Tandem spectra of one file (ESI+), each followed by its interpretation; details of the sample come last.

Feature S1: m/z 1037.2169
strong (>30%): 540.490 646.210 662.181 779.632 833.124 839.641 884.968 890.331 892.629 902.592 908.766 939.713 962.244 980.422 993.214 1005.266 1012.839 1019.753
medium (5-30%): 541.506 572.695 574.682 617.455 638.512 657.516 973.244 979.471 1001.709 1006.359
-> Tentative composition C48H45O26+. This scan alone may not settle the call. Much of the strong signal is not assigned to this ion. tR 50.0 min. Collision energy 35.

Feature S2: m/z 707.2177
strong (>30%): 271.061 [C15H11O5+] 433.116
medium (5-30%): 545.348 689.368
weak (<5%): 272.271 394.443 550.372 688.211
-> [M+H-H2O]+ of C33H40O18; a weak lead is Ligustroflavone, CC1OC(OCC2OC(Oc3cc(O)c4c(=O)cc(-c5ccc(O)cc5)oc4c3)C(OC3OC(C)C(O)C(O)C3O)C(O)C2O)C(O)C(O)C1O or something close to it. Estimated probability 0.69. tR 50.2 min. Collision energy 35.
Chance of each structure: CC1=CC(OC2OC(C)C(O)C(O)C2O)C(O)C(OCC2OC(Oc3ccc(-c4cc(=O)c5c(O)cc(O)cc5o4)cc3)C(O)C(O)C2O)O1 as [M+H]+ (in silico) 6%; Ligustroflavone, CC1OC(OCC2OC(Oc3cc(O)c4c(=O)cc(-c5ccc(O)cc5)oc4c3)C(OC3OC(C)C(O)C(O)C3O)C(O)C2O)C(O)C(O)C1O as [M+H-H2O]+ 5%; other 89%

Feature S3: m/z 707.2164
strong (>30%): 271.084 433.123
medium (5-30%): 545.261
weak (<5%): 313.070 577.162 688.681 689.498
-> Tentative composition C33H39O17+. This scan alone may not settle the call. Much of the strong signal is not assigned to this ion. tR 50.2 min. Collision energy 35.

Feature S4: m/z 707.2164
strong (>30%): 271.133 [C17H19O3+] 433.136 [C18H25O12+]
medium (5-30%): 545.350
weak (<5%): 313.259 367.275 527.325 689.398
-> Tentative composition C33H39O17+. This scan alone may not settle the call. Estimated probability 0.83. tR 50.2 min. Collision energy 35.

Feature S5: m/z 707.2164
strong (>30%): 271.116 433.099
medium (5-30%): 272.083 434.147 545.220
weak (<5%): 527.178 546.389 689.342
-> Tentative composition C33H39O17+. This scan alone may not settle the call. tR 50.3 min. Collision energy 35.

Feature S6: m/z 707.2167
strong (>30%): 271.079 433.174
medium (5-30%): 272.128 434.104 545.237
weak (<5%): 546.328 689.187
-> Tentative composition C33H39O17+. This scan alone may not settle the call. tR 50.3 min. Collision energy 35.

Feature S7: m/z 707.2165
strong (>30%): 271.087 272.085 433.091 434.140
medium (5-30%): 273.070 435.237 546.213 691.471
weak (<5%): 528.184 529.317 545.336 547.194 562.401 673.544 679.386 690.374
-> Tentative composition C33H39O17+. This scan alone may not settle the call. tR 50.4 min. Collision energy 35.

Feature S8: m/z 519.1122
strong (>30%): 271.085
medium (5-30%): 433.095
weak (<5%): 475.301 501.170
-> Tentative composition C24H23O13+. This scan alone may not settle the call. Much of the strong signal is not assigned to this ion. tR 50.4 min. Collision energy 35.

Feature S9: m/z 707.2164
strong (>30%): 271.081 [C12H15O7+] 272.063 433.136 434.191
medium (5-30%): 273.096 [C12H17O7+] 435.182 [C26H27O6+] 546.275 691.320
weak (<5%): 354.133 401.299 416.176 528.409 545.341 547.222 673.357 679.406 690.305 696.375
-> Tentative composition C33H39O17+. This scan alone may not settle the call. Estimated probability 0.83. tR 50.4 min. Collision energy 35.

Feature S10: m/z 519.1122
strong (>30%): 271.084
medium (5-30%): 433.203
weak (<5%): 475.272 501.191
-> Tentative composition C24H23O13+. This scan alone may not settle the call. tR 50.4 min. Collision energy 35.

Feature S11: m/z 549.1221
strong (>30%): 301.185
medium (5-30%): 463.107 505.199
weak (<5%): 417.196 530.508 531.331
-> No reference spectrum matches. No confident formula. tR 50.5 min. Collision energy 35.

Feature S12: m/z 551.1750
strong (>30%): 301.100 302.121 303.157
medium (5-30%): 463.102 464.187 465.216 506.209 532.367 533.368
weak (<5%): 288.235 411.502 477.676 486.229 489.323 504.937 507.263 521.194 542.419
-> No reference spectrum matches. Formula candidates: C24H32NaO13+, score 0.23. tR 50.7 min. Collision energy 35.

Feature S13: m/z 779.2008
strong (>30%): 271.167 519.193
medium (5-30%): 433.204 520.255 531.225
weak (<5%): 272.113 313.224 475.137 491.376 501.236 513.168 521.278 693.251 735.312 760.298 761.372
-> Tentative composition C33H40NaO20+. tR 51.0 min. Collision energy 35.

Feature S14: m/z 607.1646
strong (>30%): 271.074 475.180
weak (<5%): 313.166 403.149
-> Tentative composition C28H31O15+. This scan alone may not settle the call. tR 51.6 min. Collision energy 35.

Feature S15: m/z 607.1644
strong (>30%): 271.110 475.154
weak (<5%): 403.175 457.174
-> Tentative composition C28H31O15+. This scan alone may not settle the call. tR 51.6 min. Collision energy 35.

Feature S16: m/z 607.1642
strong (>30%): 271.103 [C9H19O9+] 475.157
weak (<5%): 313.178 403.249 457.130
-> Tentative composition C28H31O15+. This scan alone may not settle the call. Estimated probability 0.86. tR 51.7 min. Collision energy 35.

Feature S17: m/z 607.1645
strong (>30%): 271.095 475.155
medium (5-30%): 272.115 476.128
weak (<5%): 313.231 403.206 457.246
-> Tentative composition C28H31O15+. This scan alone may not settle the call. tR 51.7 min. Collision energy 35.

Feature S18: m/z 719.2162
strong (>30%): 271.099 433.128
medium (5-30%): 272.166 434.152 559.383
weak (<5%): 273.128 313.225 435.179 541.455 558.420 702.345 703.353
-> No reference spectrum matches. Formula candidates: C28H40N4O16P+, score 0.10. tR 51.9 min. Collision energy 35.

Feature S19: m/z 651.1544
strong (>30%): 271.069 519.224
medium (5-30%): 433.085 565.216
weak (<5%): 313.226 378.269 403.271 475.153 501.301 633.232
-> Ion formula C29H31O17+; adduct and structure open. This scan alone may not settle the call. Much of the strong signal is not assigned to this ion. tR 51.9 min. Collision energy 35.

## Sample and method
Listed for the study as a whole: Petroselinum crispum, blank sample
Instrument: LTQ-FT (Thermo Fisher Scientific)
This injection: organism: Petroselinum crispum; treatment: cultivation shelf grown; tissue: root
Study: LC-MS analysis of parsley
